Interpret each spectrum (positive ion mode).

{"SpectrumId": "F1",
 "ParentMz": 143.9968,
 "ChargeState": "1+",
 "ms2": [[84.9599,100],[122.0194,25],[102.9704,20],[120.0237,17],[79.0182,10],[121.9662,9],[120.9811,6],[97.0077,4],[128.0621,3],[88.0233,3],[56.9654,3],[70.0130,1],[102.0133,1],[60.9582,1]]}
Likely inorganic or metal-containing ion. A better scan would help confirm this. Confidence 0.78. tR 3.5 min.

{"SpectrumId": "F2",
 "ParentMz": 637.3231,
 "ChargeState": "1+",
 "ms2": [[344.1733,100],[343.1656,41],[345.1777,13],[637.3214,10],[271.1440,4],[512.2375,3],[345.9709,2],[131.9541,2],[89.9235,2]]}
Ion C34H45N4O8+, likely [2M+H]+ of C17H22N2O4; structure open. This ion alone may not settle the call. Confidence 0.83. tR 3.5 min.

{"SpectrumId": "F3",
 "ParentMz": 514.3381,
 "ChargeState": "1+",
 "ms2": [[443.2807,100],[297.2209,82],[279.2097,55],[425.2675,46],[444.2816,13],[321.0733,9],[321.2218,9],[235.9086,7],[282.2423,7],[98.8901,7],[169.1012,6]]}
Ion C27H48NO8+, likely [M+NH4]+ of C27H44O8; structure open. tR 3.6 min.

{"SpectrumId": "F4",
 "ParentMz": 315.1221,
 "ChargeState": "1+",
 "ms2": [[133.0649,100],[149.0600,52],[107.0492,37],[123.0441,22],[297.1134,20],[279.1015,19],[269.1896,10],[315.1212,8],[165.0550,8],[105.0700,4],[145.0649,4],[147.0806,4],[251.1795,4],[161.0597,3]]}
Losses from the precursor: 2 H2O to 279.1015. Tentatively 6-Hydroxyenterolactone, O=C1OCC(Cc2cccc(O)c2)C1Cc1cc(O)ccc1O or a related isomer (C18H18O5, [M+H]+). Confidence 0.52. tR 3.6 min.
Ranked candidates for C18H18O5 [M+H]+: 5-Hydroxyenterolactone, O=C1OCC(Cc2cccc(O)c2)C1Cc1cc(O)cc(O)c1, p=26%; 4'-Hydroxyenterolactone, O=C1OCC(Cc2ccc(O)c(O)c2)C1Cc1cccc(O)c1, p=10%; 4-Hydroxyenterolactone, O=C1OCC(Cc2cccc(O)c2)C1Cc1ccc(O)c(O)c1, p=8%; 6'-Hydroxyenterolactone, O=C1OCC(Cc2cc(O)ccc2O)C1Cc1cccc(O)c1, p=4%; 6-Hydroxyenterolactone, O=C1OCC(Cc2cccc(O)c2)C1Cc1cc(O)ccc1O, p=4%; other, p=48%

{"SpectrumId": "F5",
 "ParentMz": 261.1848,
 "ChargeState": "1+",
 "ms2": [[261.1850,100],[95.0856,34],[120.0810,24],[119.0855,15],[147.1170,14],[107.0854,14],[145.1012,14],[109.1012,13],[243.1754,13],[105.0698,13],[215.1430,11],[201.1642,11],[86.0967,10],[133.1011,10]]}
Losses from the precursor: H2O to 243.1754, C2H6O to 215.1430, C2H4O2 to 201.1642. Small ions: 147.1170 C11H15+, 145.1012 C11H13+, 119.0855 C9H11+, 109.1012 C8H13+, 107.0854 C8H11+, 105.0698 C8H9+, 95.0856 C7H11+, 86.0967 C5H12N+. tR 3.6 min.

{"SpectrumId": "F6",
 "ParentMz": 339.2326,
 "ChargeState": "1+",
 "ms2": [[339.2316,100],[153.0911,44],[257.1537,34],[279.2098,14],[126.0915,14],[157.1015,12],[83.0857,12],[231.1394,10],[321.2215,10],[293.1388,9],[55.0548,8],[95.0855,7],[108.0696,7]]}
Losses from the precursor: H2O to 321.2215. Ion formula probably C23H31O2+. A better scan would help confirm this. Confidence 0.81. tR 3.6 min.
Ranked candidates: Rostafuroxin, CC12CCC(O)CC1CCC1C2CCC2(C)C(O)(c3ccoc3)CCC12O as [M+H-2H2O]+, p=8%; C=C1C=C2CCC3C(=CCC4(C)C3CCC43CCC(=O)O3)C2(C)CC1 as [M+H]+, p=7%; C=C1C=C2CC(C)C3C(=CCC4C3CCC43CCC(=O)O3)C2(C)CC1 as [M+H]+, p=6%; CC(=CC1(C)C(c2ccccc2)C=C(C)C2C(C)CC(C)C21)C(=O)O as [M+H]+, p=3%; other, p=76%

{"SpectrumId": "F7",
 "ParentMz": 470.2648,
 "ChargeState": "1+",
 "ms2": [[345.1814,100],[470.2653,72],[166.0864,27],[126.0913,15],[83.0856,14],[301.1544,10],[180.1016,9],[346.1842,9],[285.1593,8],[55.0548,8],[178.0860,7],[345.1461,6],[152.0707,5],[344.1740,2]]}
Ion formula probably C26H36N3O5+. May be an in-source fragment. Confidence 0.90. tR 3.6 min.

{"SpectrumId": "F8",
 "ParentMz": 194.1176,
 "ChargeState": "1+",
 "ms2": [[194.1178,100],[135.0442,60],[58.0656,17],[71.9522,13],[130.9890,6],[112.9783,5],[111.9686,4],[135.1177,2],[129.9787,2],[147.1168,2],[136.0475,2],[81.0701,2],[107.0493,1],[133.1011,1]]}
Losses from the precursor: C3H9N to 135.0442. Ion C11H16NO2+, likely [M]+ of C11H16NO2; structure open. Confidence 0.80. tR 3.6 min.
Ranked candidates for C11H16NO2 [M]+: (4-carboxyphenyl)methyl-trimethylazanium, C[N+](C)(C)Cc1ccc(C(=O)O)cc1, p=48%; (3-carboxyphenyl)methyl-trimethylazanium, C[N+](C)(C)Cc1cccc(C(=O)O)c1, p=3%; other, p=49%

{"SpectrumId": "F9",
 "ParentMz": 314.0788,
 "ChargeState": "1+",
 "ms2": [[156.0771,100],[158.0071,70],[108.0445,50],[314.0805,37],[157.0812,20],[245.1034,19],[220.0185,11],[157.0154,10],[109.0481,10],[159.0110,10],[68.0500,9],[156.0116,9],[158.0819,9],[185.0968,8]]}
Small ions: 156.0771 C6H10N3O2+, 108.0445 C6H6NO+, 68.0500 C4H6N+. tR 3.7 min.

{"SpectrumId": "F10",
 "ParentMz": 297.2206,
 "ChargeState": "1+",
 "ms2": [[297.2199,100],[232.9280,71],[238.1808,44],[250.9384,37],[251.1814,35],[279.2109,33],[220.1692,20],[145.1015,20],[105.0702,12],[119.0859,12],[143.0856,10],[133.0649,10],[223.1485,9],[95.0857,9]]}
Losses from the precursor: H2O to 279.2109. The ion is C21H29O+. A better scan would help confirm this. tR 3.7 min.

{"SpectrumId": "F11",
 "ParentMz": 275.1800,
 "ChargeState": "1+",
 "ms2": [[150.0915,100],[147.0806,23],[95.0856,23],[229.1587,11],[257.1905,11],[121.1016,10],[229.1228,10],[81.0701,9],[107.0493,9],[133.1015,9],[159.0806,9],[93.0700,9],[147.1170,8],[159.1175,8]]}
Small ions: 95.0856 C7H11+, 93.0700 C7H9+, 81.0701 C6H9+. tR 3.7 min.

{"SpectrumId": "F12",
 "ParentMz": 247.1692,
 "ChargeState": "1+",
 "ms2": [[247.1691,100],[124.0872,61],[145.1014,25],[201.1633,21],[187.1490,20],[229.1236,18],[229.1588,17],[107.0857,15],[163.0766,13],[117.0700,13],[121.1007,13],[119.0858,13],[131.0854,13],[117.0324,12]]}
Losses from the precursor: H2O to 229.1588, CH2O2 to 201.1633, C2H4O2 to 187.1490. The ion is C16H23O2+. Confidence 0.97. tR 3.7 min.

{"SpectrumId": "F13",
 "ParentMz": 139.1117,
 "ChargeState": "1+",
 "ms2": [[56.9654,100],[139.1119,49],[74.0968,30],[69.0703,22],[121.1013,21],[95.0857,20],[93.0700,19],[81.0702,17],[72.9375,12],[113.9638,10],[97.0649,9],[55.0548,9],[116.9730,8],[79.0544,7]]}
Losses from the precursor: H2O to 121.1013, C2H6O to 93.0700. The ion is C9H15O+. tR 3.7 min.

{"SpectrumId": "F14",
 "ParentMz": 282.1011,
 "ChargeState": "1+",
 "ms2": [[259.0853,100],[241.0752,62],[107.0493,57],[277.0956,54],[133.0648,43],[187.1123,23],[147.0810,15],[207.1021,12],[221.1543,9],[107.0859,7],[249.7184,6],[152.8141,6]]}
Small ions: 107.0859 C8H11+, 107.0493 C7H7O+. tR 3.7 min.

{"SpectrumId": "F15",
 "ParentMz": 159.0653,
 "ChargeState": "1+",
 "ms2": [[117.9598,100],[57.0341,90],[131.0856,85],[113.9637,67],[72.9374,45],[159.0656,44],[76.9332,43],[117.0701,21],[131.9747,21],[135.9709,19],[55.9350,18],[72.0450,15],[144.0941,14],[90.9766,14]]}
Ion formula probably C7H11O4+. A better scan would help confirm this. tR 3.7 min.

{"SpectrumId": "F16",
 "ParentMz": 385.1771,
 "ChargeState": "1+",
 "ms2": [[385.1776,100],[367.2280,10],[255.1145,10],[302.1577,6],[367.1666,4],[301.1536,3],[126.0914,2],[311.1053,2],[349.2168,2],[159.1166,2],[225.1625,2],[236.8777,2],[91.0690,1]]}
Losses from the precursor: H2O to 367.1666. Small ions: 159.1166 C12H15+, 126.0914 C7H12NO+. tR 3.7 min.

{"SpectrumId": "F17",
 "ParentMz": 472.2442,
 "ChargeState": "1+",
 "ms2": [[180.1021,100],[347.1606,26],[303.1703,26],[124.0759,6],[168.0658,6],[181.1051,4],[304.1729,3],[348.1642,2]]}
Ion formula probably C25H34N3O6+. A better scan would help confirm this. Confidence 0.89. tR 3.8 min.

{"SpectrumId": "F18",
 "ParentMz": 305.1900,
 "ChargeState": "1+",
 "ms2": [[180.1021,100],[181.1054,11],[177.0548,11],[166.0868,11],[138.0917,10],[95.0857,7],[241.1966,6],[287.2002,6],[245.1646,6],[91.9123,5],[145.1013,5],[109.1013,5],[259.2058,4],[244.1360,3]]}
Small ions: 95.0857 C7H11+. tR 3.8 min.

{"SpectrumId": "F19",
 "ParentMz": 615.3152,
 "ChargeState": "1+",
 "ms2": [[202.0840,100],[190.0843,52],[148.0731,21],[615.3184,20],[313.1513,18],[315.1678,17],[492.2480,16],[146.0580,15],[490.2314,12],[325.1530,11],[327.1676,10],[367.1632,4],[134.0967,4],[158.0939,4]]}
[M+Na]+ of C33H44N4O6; best candidate, uncertain: Urobilinogen, CCC1=C(C)C(Cc2[nH]c(Cc3[nH]c(CC4NC(=O)C(C)=C4CC)c(C)c3CCC(=O)O)c(CCC(=O)O)c2C)NC1=O. Confidence 0.67. tR 3.8 min.
Ranked candidates for C33H44N4O6 [M+Na]+: Urobilinogen, CCC1=C(C)C(Cc2[nH]c(Cc3[nH]c(CC4NC(=O)C(C)=C4CC)c(C)c3CCC(=O)O)c(CCC(=O)O)c2C)NC1=O, p=67%; CCC1=C(C)C(Cc2[nH]c(Cc3[nH]c(CC4NC(=O)C(CC)=C4C)c(C)c3CCC(=O)O)c(CCC(=O)O)c2C)NC1=O, p=8%; other, p=25%

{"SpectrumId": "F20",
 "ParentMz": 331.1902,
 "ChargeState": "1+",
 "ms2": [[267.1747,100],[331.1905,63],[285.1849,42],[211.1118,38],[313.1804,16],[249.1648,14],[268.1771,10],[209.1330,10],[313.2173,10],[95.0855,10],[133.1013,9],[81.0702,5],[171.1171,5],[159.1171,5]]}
Losses from the precursor: H2O to 313.1804, CH2O2 to 285.1849, CH2O2 + H2O to 267.1747. Tentatively 15-Hydroxy-7-oxodehydroabietic acid, CC(C)(O)c1ccc2c(c1)C(=O)CC1C(C)(C(=O)O)CCCC21C or a related isomer (C20H26O4, [M+H]+). Class: Prenol lipids. Confidence 0.65. tR 3.8 min.
Ranked candidates for C20H26O4 [M+H]+: 15-Hydroxy-7-oxodehydroabietic acid, CC(C)(O)c1ccc2c(c1)C(=O)CC1C(C)(C(=O)O)CCCC21C, p=23%; C=C(CO)c1ccc2c(c1)C(O)CC1C(C)(C(=O)O)CCCC21C, p=12%; other, p=65%

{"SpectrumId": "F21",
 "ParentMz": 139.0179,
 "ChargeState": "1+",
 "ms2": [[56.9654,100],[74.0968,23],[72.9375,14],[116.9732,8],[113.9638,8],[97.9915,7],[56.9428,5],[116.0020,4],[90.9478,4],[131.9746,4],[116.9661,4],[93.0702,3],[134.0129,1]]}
Likely inorganic or metal-containing ion. Confidence 0.80. tR 3.8 min.

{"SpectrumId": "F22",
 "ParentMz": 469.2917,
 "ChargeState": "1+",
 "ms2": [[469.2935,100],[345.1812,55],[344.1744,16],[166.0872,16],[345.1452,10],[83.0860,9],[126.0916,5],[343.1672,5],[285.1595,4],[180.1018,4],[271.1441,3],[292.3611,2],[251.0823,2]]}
Ion formula probably C27H42NaO5+. This ion alone may not settle the call. tR 3.8 min.

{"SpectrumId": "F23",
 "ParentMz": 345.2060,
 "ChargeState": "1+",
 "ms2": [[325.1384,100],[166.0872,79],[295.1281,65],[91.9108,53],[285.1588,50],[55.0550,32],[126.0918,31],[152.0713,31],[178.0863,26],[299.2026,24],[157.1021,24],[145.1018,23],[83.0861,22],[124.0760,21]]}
Ion formula probably C21H29O4+. tR 3.9 min.

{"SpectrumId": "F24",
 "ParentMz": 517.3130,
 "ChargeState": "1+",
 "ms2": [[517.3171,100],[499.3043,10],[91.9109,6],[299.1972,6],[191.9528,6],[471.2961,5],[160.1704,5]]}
Losses from the precursor: H2O to 499.3043. Ion formula probably C28H46NaO7+. tR 3.9 min.

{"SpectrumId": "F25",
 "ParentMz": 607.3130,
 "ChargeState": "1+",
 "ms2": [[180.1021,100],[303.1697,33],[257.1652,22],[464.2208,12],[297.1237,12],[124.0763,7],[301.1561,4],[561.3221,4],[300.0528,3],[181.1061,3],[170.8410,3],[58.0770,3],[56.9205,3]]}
Ion C33H43N4O7+, likely [M+H]+ of C33H42N4O7; structure open. Confidence 0.70. tR 3.9 min.

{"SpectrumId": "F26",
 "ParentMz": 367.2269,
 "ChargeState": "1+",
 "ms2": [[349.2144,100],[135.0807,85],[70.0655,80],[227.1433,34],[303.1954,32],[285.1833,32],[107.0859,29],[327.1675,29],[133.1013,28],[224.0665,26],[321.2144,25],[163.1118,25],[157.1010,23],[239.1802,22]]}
Small ions: 163.1118 C11H15O+, 157.1010 C12H13+, 135.0807 C9H11O+, 133.1013 C10H13+, 107.0859 C8H11+, 70.0655 C4H8N+. tR 4.0 min.

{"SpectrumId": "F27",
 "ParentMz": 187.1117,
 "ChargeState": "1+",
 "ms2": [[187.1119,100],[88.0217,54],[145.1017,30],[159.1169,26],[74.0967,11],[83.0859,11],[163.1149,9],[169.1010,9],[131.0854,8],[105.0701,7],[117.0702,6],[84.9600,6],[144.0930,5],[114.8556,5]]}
Losses from the precursor: H2O to 169.1010, CO to 159.1169, C2H2O to 145.1017. Ion formula probably C13H15O+. Confidence 0.78. tR 4.0 min.

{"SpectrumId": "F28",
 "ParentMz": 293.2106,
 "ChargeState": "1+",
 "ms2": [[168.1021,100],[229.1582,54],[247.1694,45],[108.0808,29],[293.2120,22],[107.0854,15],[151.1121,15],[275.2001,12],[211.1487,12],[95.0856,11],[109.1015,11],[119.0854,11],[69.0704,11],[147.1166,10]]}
Losses from the precursor: H2O to 275.2001, C2H6O to 247.1694. The ion is C18H29O3+. Confidence 1.00. tR 4.0 min.

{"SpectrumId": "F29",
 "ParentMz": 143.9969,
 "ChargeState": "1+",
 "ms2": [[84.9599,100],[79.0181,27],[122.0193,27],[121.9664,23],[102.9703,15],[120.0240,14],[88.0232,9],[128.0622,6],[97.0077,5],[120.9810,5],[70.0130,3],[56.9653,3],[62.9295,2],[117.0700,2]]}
Likely inorganic or metal-containing ion. A better scan would help confirm this. Confidence 0.78. tR 4.0 min.

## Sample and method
Species: Rattus norvegicus
Instrument: Q Exactive
Preparation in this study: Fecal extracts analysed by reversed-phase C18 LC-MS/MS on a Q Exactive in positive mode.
Material: feces
Treatment: prebiotic diet
Setting: chronic disruption of rhythms
Study: ONR Primary - Rat - fecal
